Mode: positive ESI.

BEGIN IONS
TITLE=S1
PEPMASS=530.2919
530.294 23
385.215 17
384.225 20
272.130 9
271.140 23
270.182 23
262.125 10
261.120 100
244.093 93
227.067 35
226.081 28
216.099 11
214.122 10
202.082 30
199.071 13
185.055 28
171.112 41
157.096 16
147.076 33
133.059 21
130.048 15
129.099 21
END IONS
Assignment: Tentatively CCC(C)C(N)C(=O)NCC(=O)NC(C(=O)NC(CC(N)=O)C(=O)NC(CCC(N)=O)C(=O)O)C(C)C or a related isomer (C22H39N7O8, [M+H]+). Class: Polypeptides. Elutes at 1.1 min.
Annotated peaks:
- 147.076 = C5H11N2O3+
- 157.096 = C7H13N2O2+
- 171.112 = C8H15N2O2+
- 214.122 = C14H16NO+
- 385.215 = C16H29N6O5+
- 530.294 = precursor
Chance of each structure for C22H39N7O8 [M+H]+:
- CCC(C)C(N)C(=O)NCC(=O)NC(C(=O)NC(CC(N)=O)C(=O)NC(CCC(N)=O)C(=O)O)C(C)C (0.14)
- CC(C)CC(N)C(=O)NCC(=O)NC(C(=O)NC(CC(N)=O)C(=O)NC(CCC(N)=O)C(=O)O)C(C)C (in silico) (0.03)
- none of these (0.83)

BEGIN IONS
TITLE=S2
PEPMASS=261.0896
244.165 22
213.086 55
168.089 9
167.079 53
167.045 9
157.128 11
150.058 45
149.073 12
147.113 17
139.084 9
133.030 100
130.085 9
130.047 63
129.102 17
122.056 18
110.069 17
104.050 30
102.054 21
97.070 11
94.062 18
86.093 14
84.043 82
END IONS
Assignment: [M+H]+ of C10H16N2O4S; probably PyroGlu-Met, CSCCC(NC(=O)C1CCC(=O)N1)C(=O)O or a near isomer. This scan alone may not settle the call. Elutes at 1.1 min.
Annotated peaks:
- 84.043 = C4H6NO+
- 102.054 = C4H8NO2+
- 104.050 = C7H6N+
- 129.102 = C6H13N2O+
- 130.085 = C6H12NO2+
- 133.030 = C5H9O2S+
- 147.113 = C6H15N2O2+
- 149.073 = C5H13N2OS+
- 150.058 = C5H12NO2S+
- 167.045 = C7H7N2O3+
- 167.079 = C8H11N2O2+
- 213.086 = C9H13N2O4+
Chance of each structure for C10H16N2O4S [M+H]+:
- PyroGlu-Met, CSCCC(NC(=O)C1CCC(=O)N1)C(=O)O (0.15)
- none of these (0.85)

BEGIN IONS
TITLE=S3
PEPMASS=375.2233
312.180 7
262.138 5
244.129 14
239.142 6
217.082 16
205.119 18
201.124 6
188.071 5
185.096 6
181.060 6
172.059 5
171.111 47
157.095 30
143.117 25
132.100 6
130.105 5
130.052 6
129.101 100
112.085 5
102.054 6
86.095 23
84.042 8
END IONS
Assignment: C16H31N4O6+; most likely C16H30N4O6 as [M+H]+. No structure assigned. Elutes at 1.1 min.
Annotated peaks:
- 86.095 = C5H12N+
- 102.054 = C4H8NO2+
- 129.101 = C6H13N2O+
- 143.117 = C7H15N2O+
- 157.095 = C7H13N2O2+
- 171.111 = C8H15N2O2+
- 172.059 = C7H10NO4+
- 181.060 = C8H9N2O3+
- 185.096 = C13H13O+
- 217.082 = C8H13N2O5+
- 244.129 = C10H18N3O4+
- 262.138 = C10H20N3O5+

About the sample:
Species: Staphylococcus aureus
MS platform: impact
Method: positive polarity, MS2
Medium: CA-MHB
Strain: D592
Time: 3.75 h
Title: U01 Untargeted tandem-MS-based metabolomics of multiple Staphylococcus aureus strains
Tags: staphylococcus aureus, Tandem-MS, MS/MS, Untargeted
